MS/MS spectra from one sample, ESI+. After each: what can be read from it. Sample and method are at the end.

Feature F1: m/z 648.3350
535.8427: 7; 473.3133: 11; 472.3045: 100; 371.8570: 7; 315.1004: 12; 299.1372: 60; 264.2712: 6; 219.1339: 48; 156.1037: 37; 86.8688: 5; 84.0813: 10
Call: Best ion formula, uncertain: C32H51NNaO11+. It comes off at 234 s.
Structure candidates for C32H51NO11 [M+Na]+, most likely first: Glycochenodeoxycholic acid 3-glucuronide, CC(CCC(=O)NCC(=O)O)C1CCC2C3C(O)CC4CC(OC5OC(C(=O)O)C(O)C(O)C5O)CCC4(C)C3CCC12C (10%); CC(CCC(=O)NCC(=O)O)C1CCC2C3CCC4CC(OC5OC(C(=O)O)C(O)C(O)C5O)CCC4(C)C3CC(O)C12C (in silico) (5%); none of these (85%)
Assigned peaks: 84.0813: C5H10N+; 299.1372: C14H21NO6+•

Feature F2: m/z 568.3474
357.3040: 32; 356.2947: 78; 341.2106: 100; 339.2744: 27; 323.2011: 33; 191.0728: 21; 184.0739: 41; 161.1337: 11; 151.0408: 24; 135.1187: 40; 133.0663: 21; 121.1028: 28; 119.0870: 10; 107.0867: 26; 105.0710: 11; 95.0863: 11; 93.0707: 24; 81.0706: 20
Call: Small ions: 105.0710 C8H9+, 95.0863 C7H11+, 93.0707 C7H9+, 81.0706 C6H9+. It comes off at 235 s.

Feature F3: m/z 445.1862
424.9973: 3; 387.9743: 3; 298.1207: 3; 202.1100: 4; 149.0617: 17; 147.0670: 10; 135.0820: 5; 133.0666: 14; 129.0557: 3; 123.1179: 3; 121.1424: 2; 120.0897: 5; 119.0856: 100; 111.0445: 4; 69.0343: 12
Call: Likely formula C24H28O8 ([M+H]+, ion C24H29O8+). This scan alone may not settle the call. It comes off at 236 s.
Assigned peaks: 69.0343: C4H5O+; 119.0856: C9H11+

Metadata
Source: Homo sapiens
Acquired on: Q Exactive
Preparation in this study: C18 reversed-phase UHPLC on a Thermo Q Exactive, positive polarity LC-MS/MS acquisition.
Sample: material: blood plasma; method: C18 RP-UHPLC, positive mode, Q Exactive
Dataset: ONR HumanStudy
MassIVE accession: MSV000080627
